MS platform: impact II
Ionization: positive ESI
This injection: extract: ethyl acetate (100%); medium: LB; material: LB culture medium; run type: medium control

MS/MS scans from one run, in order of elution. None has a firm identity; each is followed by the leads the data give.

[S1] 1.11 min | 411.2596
Intense (40-100%): [213.123 [C10H17N2O3+ (C10H18N2O2 lost)]]
Moderate (10-40%): [70.065 [C4H8N+], 116.071 [C5H10NO2+], 210.079 [C13H10N2O+•], 214.126]
Faint (0-10%): [72.081 [C4H10N+]]
-> Likely CC(C)C(N)C(=O)NC(C(=O)N1CCCC1C(=O)N1CCCC1C(=O)O)C(C)C or a close isomer (C20H34N4O5, [M+H]+). Confidence 0.75.
Possible structures for C20H34N4O5 [M+H]+ (probability): CC(C)C(N)C(=O)NC(C(=O)N1CCCC1C(=O)N1CCCC1C(=O)O)C(C)C 0.75; none of these 0.25

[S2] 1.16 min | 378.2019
Intense (40-100%): [116.071 [C5H10NO2+], 136.076 [C8H10NO+]]
Moderate (10-40%): [70.065 [C4H8N+], 235.144 [C13H19N2O2+ (C6H9NO3 lost)], 263.139 [C14H19N2O3+ (C5H9NO2 lost)]]
Faint (0-10%): [72.081 [C4H10N+], 110.071 [C5H8N3+], 137.079, 210.079, 264.142]
-> [M+H]+ of C19H27N3O5; a weak lead is Tyr-Val-Pro, CC(C)C(NC(=O)C(N)Cc1ccc(O)cc1)C(=O)N1CCCC1C(=O)O or something close to it. Class: Carboxylic acids and derivatives. Confidence 0.52.
Possible structures for C19H27N3O5 [M+H]+ (probability): Val-Tyr-Pro, CC(C)C(N)C(=O)NC(Cc1ccc(O)cc1)C(=O)N1CCCC1C(=O)O 0.27; Tyr-Val-Pro, CC(C)C(NC(=O)C(N)Cc1ccc(O)cc1)C(=O)N1CCCC1C(=O)O 0.20; none of these 0.53

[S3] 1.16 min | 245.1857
Intense (40-100%): [86.097 [C5H12N+ (C7H13NO3 lost)]]
Moderate (10-40%): [84.081 [C5H10N+ (C7H15NO3 lost)], 245.186 [precursor]]
Faint (0-10%): [70.065 [C4H8N+ (C8H17NO3 lost)], 84.045 [C4H6NO+ (C8H19NO2 lost)], 87.100, 120.081, 129.102 [C6H13N2O+ (C6H12O2 lost)], 132.102 [C6H14NO2+ (C6H11NO lost)], 199.182]
-> Likely H-Ile-Leu-OH, CCC(C)C(N)C(=O)NC(CC(C)C)C(=O)O or a close isomer (C12H24N2O3, [M+H]+). Class: Carboxylic acids and derivatives. Confidence 0.78.
Possible structures for C12H24N2O3 [M+H]+ (probability): Leucylleucine, CC(C)CC(N)C(=O)NC(CC(C)C)C(=O)O 0.30; H-Leu-Ile-OH, CCC(C)C(NC(=O)C(N)CC(C)C)C(=O)O 0.08; H-Ile-Leu-OH, CCC(C)C(N)C(=O)NC(CC(C)C)C(=O)O 0.06; Isoleucylisoleucine, CCC(C)C(N)C(=O)NC(C(=O)O)C(C)CC 0.04; none of these 0.52

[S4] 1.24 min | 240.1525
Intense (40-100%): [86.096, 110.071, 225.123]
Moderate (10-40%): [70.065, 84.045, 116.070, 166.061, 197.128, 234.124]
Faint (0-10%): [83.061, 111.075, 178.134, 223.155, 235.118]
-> Small ions: 110.071 C5H8N3+, 86.096 C5H12N+, 83.061 C4H7N2+, 70.065 C4H8N+. Possible markers: 110.071 (histidine immonium), 86.096 (leucine or isoleucine immonium). No confident formula. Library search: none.

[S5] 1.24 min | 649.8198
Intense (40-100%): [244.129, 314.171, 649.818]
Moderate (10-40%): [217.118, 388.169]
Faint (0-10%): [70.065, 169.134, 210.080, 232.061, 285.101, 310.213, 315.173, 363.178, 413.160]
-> Small ions: 70.065 C4H8N+. Possible markers: 70.065 (proline immonium). No confident formula. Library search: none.

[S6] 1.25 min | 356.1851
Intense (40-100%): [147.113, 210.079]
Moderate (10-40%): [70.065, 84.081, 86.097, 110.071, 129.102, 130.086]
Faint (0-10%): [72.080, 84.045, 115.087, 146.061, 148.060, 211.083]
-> Best ion formula, uncertain: C21H26NO4+. This spectrum alone may not be enough to confirm it. Some main peaks are unassigned, so the spectrum may be mixed.

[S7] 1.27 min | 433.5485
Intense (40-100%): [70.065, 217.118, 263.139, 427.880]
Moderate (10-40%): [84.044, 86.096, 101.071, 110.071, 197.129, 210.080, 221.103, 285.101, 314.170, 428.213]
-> Small ions: 101.071 C4H9N2O+, 86.096 C5H12N+, 84.044 C4H6NO+, 70.065 C4H8N+. Possible markers: 86.096 (leucine or isoleucine immonium), 84.044 (glutamate or glutamine fragment), 70.065 (proline immonium). No confident formula. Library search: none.

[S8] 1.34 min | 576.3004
Intense (40-100%): [576.301 [precursor]]
Moderate (10-40%): [70.065 [C4H8N+], 110.071 [C5H8N3+], 183.149, 211.144 [C11H19N2O2+], 217.119, 223.155, 229.155, 235.119, 251.150, 266.125, 314.171 [C14H24N3O5+], 363.177 [C15H27N2O8+]]
Faint (0-10%): [428.215 [C18H30N5O7+ (C5H12N2O3 lost)]]
-> Best ion formula, uncertain: C23H42N7O10+. This spectrum alone may not be enough to confirm it. Confidence 0.60.

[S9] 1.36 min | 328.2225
Intense (40-100%): [86.096 [C5H12N+], 116.070 [C5H10NO2+], 185.165 [C10H21N2O+ (C6H9NO3 lost)], 213.159 [C11H21N2O2+ (C5H9NO2 lost)]]
Moderate (10-40%): [70.065 [C4H8N+], 72.081 [C4H10N+], 229.154]
Faint (0-10%): [87.100, 117.074, 186.168, 210.079, 214.163, 328.223 [precursor]]
-> [M+H]+ of C16H29N3O4; a weak lead is Leu-Val-Pro, CC(C)CC(N)C(=O)NC(C(=O)N1CCCC1C(=O)O)C(C)C or something close to it. Class: Carboxylic acids and derivatives. Confidence 0.52.
Possible structures for C16H29N3O4 [M+H]+ (probability): Ile-Val-Pro, CCC(C)C(N)C(=O)NC(C(=O)N1CCCC1C(=O)O)C(C)C 0.10; Val-Ile-Pro, CCC(C)C(NC(=O)C(N)C(C)C)C(=O)N1CCCC1C(=O)O 0.08; Leu-Val-Pro, CC(C)CC(N)C(=O)NC(C(=O)N1CCCC1C(=O)O)C(C)C 0.06; Val-Leu-Pro, CC(C)CC(NC(=O)C(N)C(C)C)C(=O)N1CCCC1C(=O)O 0.04; none of these 0.72

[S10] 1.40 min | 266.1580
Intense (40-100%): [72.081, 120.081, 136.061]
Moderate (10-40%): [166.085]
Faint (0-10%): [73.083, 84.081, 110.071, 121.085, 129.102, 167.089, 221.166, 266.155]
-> Small ions: 110.071 C5H8N3+, 84.081 C5H10N+, 72.081 C4H10N+. No confident formula. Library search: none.

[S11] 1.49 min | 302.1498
Intense (40-100%): [70.065 [C4H8N+], 302.149 [precursor]]
Moderate (10-40%): [86.096 [C5H12N+], 143.118 [C7H15N2O+ (C9H5NO2 lost)], 157.134, 159.091, 171.112 [C8H15N2O2+ (C8H5NO lost)], 185.128, 188.070 [C11H10NO2+ (C5H10N2O lost)], 195.091 [C13H11N2+ (C3H9NO3 lost)], 205.097 [C11H13N2O2+ (C5H7NO lost)], 285.123 [C16H17N2O3+ (NH3 lost)]]
Faint (0-10%): [72.081 [C4H10N+], 116.071 [C5H10NO2+ (C11H10N2O lost)]]
-> [M+H]+ of C16H19N3O3; a weak lead is prolyltryptophan, O=C(O)C(Cc1c[nH]c2ccccc12)NC(=O)C1CCCN1 or something close to it. Class: Carboxylic acids and derivatives. Confidence 0.63.
Possible structures for C16H19N3O3 [M+H]+ (probability): prolyltryptophan, O=C(O)C(Cc1c[nH]c2ccccc12)NC(=O)C1CCCN1 0.63; none of these 0.37

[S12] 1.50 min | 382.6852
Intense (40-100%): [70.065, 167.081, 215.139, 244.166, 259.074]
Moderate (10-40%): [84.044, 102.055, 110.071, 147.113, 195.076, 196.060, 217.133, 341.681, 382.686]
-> Small ions: 147.113 C6H15N2O2+, 110.071 C5H8N3+, 102.055 C4H8NO2+, 84.044 C4H6NO+, 70.065 C4H8N+. Possible markers: 110.071 (histidine immonium), 84.044 (glutamate or glutamine fragment), 70.065 (proline immonium). No confident formula. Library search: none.

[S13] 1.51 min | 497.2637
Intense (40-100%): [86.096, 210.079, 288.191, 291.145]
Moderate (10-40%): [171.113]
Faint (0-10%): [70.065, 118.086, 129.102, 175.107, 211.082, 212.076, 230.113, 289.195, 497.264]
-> Small ions: 171.113 C8H15N2O2+, 86.096 C5H12N+. Possible markers: 86.096 (leucine or isoleucine immonium). No confident formula. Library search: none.

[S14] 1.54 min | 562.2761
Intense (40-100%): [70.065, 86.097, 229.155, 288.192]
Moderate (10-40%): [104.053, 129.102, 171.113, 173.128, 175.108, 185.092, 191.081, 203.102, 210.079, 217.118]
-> Small ions: 171.113 C8H15N2O2+, 129.102 C6H13N2O+, 86.097 C5H12N+, 70.065 C4H8N+. Possible markers: 86.097 (leucine or isoleucine immonium), 70.065 (proline immonium). Tentative formulas, best first: C29H44N3O4S2+, score 0.13. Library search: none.

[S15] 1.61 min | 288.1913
Intense (40-100%): [86.096 [C5H12N+]]
Moderate (10-40%): [118.086 [C5H12NO2+ (C8H14N2O2 lost)], 123.066, 171.112 [C8H15N2O2+ (C5H11NO2 lost)], 175.107 [C7H15N2O3+ (C6H11NO lost)], 245.103, 261.098, 275.114, 288.192 [precursor]]
Faint (0-10%): [72.081 [C4H10N+], 87.100, 129.102 [C6H13N2O+ (C7H13NO3 lost)], 230.116, 257.103]
-> Best ion formula, uncertain: C13H26N3O4+. Confidence 0.72.
Possible structures for C13H25N3O4 [M+H]+ (probability): Leu-Gly-Val, CC(C)CC(N)C(=O)NCC(=O)NC(C(=O)O)C(C)C 0.12; Ile-Gly-Val, CCC(C)C(N)C(=O)NCC(=O)NC(C(=O)O)C(C)C 0.09; none of these 0.79

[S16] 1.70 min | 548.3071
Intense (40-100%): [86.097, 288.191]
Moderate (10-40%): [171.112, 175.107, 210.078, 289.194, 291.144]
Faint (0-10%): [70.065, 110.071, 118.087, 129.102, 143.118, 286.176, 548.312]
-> Small ions: 143.118 C7H15N2O+, 129.102 C6H13N2O+, 118.087 C5H12NO2+, 110.071 C5H8N3+, 86.097 C5H12N+, 70.065 C4H8N+. Possible markers: 86.097 (leucine or isoleucine immonium). Tentative formulas, best first: C27H42N5O7+, score 0.09. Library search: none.

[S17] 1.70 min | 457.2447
Intense (40-100%): [261.123 [C14H17N2O3+ (C10H16N2O2 lost)]]
Moderate (10-40%): [70.065 [C4H8N+], 136.076 [C8H10NO+], 197.128 [C10H17N2O2+], 262.127]
Faint (0-10%): [107.049 [C7H7O+], 155.081 [C7H11N2O2+], 198.132, 229.155]
-> [M+H]+ of C24H32N4O5; a weak lead is Mabetailiamide, CC(C)C1NC(=O)C2CCCN2C(=O)C(Cc2ccc(O)cc2)NC(=O)C2CCCN2C1=O or something close to it. Class: Carboxylic acids and derivatives. Confidence 0.60.
Possible structures for C24H32N4O5 [M+H]+ (probability): Mabetailiamide, CC(C)C1NC(=O)C2CCCN2C(=O)C(Cc2ccc(O)cc2)NC(=O)C2CCCN2C1=O 0.60; none of these 0.40

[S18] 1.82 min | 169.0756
Intense (40-100%): [169.076 [precursor]]
Moderate (10-40%): [115.054 [C9H7+ (C2H2N2 lost)]]
Faint (0-10%): [124.112]
-> Likely formula C11H8N2 ([M+H]+, ion C11H9N2+). A better scan would help confirm this. Confidence 0.91.
Possible structures for C11H8N2 [M+H]+ (probability): Norharman, c1ccc2c(c1)[nH]c1cnccc12 0.40; Carboline, c1ccc2c(c1)[nH]c1ncccc12 0.08; 2-phenylpent-2-enedinitrile, N#CCC=C(C#N)c1ccccc1 0.04; none of these 0.48

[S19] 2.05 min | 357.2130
Intense (40-100%): [84.045 [C4H6NO+], 84.081 [C5H10N+], 86.096 [C5H12N+], 129.102 [C6H13N2O+], 148.060 [C5H10NO4+]]
Moderate (10-40%): [70.065 [C4H8N+], 102.055 [C4H8NO2+], 115.087 [C5H11N2O+], 130.050 [C5H8NO3+], 198.124 [C9H16N3O2+ (C7H13NO3 lost)], 226.118 [C10H16N3O3+ (C6H13NO2 lost)], 228.171 [C11H22N3O2+ (C5H7NO3 lost)], 261.145 [C11H21N2O5+ (C5H8N2 lost)], 339.202 [C16H27N4O4+ (H2O lost)]]
-> Likely formula C16H28N4O5 ([M+H]+, ion C16H29N4O5+). Confidence 0.85.

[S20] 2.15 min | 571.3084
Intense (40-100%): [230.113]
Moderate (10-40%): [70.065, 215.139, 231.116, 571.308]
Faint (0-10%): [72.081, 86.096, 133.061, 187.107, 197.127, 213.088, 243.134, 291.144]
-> Small ions: 86.096 C5H12N+, 72.081 C4H10N+, 70.065 C4H8N+. Possible markers: 70.065 (proline immonium). No confident formula. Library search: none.

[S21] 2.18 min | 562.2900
Intense (40-100%): [70.065 [C4H8N+], 229.155]
Moderate (10-40%): [104.053 [C4H10NS+], 185.092 [C8H13N2O3+], 203.102 [C8H15N2O4+], 217.118 [C9H17N2O4+], 230.158, 562.289 [precursor]]
Faint (0-10%): [130.086 [C6H12NO2+], 175.108 [C7H15N2O3+], 218.120, 231.097 [C9H15N2O5+], 291.145, 302.152]
-> Likely formula C24H43N5O8S ([M+H]+, ion C24H44N5O8S+). Confidence 0.74.

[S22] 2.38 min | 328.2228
Intense (40-100%): [70.065 [C4H8N+], 229.155, 328.223 [precursor]]
Moderate (10-40%): [72.081 [C4H10N+], 86.097 [C5H12N+], 169.133 [C9H17N2O+ (C7H13NO3 lost)], 185.165 [C10H21N2O+ (C6H9NO3 lost)], 197.127, 213.159 [C11H21N2O2+ (C5H9NO2 lost)], 230.157, 244.129 [C10H18N3O4+ (C6H12 lost)]]
Faint (0-10%): [71.068, 136.075 [C8H10NO+ (C8H20N2O3 lost)], 147.077 [C5H11N2O3+ (C11H19NO lost)]]
-> Likely formula C16H29N3O4 ([M+H]+, ion C16H30N3O4+). Class: Carboxylic acids and derivatives. Confidence 1.00.
Possible structures for C16H29N3O4 [M+H]+ (probability): Diprotin B, CC(C)CC(NC(=O)C1CCCN1C(=O)C(N)C(C)C)C(=O)O 0.18; CCC(C)C(NC(=O)C1CCCN1C(=O)C(N)C(C)C)C(=O)O 0.13; none of these 0.69

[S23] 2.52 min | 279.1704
Intense (40-100%): [86.097 [C5H12N+ (C10H11NO3 lost)], 120.081]
Moderate (10-40%): [279.170 [precursor]]
Faint (0-10%): [70.065 [C4H8N+], 84.081 [C5H10N+ (C10H13NO3 lost)], 103.054 [C8H7+ (C7H16N2O3 lost)], 121.084, 129.103 [C6H13N2O+ (C9H10O2 lost)], 163.087 [C9H11N2O+ (C6H12O2 lost)], 166.087 [C9H12NO2+ (C6H11NO lost)]]
-> [M+H]+ of C15H22N2O3; a weak lead is H-Leu-Phe-OH, CC(C)CC(N)C(=O)NC(Cc1ccccc1)C(=O)O or something close to it. Confidence 0.69.
Possible structures for C15H22N2O3 [M+H]+ (probability): H-Leu-Phe-OH, CC(C)CC(N)C(=O)NC(Cc1ccccc1)C(=O)O 0.31; Phenylalanylisoleucine, CCC(C)C(NC(=O)C(N)Cc1ccccc1)C(=O)O 0.11; H-Ile-Phe, CCC(C)C(N)C(=O)NC(Cc1ccccc1)C(=O)O 0.08; H-Phe-Leu-OH, CC(C)CC(NC(=O)C(N)Cc1ccccc1)C(=O)O 0.03; none of these 0.47

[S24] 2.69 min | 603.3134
Intense (40-100%): [244.130 [C10H18N3O4+], 603.314 [precursor]]
Moderate (10-40%): [70.065 [C4H8N+], 136.076 [C8H10NO+], 147.077 [C5H11N2O3+], 169.133 [C9H17N2O+], 197.129 [C10H17N2O2+], 227.104, 233.129 [C13H17N2O2+], 245.132, 261.124 [C14H17N2O3+]]
Faint (0-10%): [72.081 [C4H10N+], 116.071 [C5H10NO2+], 130.050 [C5H8NO3+]]
-> Likely CC(C)C(N)C(=O)N1CCCC1C(=O)NC(Cc1ccc(O)cc1)C(=O)N1CCCC1C(=O)NC(CCC(N)=O)C(=O)O or a close isomer (C29H42N6O8, [M+H]+). Class: Polypeptides. Confidence 0.79.
Possible structures for C29H42N6O8 [M+H]+ (probability): CC(C)C(N)C(=O)N1CCCC1C(=O)NC(Cc1ccc(O)cc1)C(=O)N1CCCC1C(=O)NC(CCC(N)=O)C(=O)O 0.79; none of these 0.21

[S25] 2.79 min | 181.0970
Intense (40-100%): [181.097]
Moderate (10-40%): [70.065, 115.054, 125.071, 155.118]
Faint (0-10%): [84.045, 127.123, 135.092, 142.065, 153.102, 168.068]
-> Ion formula C9H13N2O2+; adduct and structure open.

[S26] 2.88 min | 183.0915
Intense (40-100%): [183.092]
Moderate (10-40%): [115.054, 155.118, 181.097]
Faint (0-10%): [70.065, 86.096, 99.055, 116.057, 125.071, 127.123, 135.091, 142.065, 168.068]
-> [M+H]+ of C12H10N2, probably Harman, Cc1nccc2c1[nH]c1ccccc12.

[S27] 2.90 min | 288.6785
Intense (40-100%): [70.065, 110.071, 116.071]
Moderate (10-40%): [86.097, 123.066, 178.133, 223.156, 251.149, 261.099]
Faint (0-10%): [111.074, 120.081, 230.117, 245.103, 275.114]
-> Small ions: 86.097 C5H12N+, 70.065 C4H8N+. Possible markers: 86.097 (leucine or isoleucine immonium), 70.065 (proline immonium). No confident formula. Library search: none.

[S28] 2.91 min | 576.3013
Intense (40-100%): [110.071 [C5H8N3+], 183.149, 211.144 [C11H19N2O2+], 223.155 [C11H19N4O+], 251.150, 576.300 [precursor]]
Moderate (10-40%): [70.065 [C4H8N+], 116.071 [C5H10NO2+], 217.119, 229.154, 235.119, 266.125 [C11H16N5O3+], 314.171 [C14H24N3O5+], 326.207 [C16H28N3O4+]]
-> Best ion formula, uncertain: C23H42N7O10+. This spectrum alone may not be enough to confirm it. Confidence 0.66.

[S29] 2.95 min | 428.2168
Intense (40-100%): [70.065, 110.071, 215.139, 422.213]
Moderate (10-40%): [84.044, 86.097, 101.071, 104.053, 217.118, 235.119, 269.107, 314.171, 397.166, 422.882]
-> Small ions: 110.071 C5H8N3+, 101.071 C4H9N2O+, 86.097 C5H12N+, 84.044 C4H6NO+, 70.065 C4H8N+. Possible markers: 110.071 (histidine immonium), 86.097 (leucine or isoleucine immonium), 84.044 (glutamate or glutamine fragment). No confident formula. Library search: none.
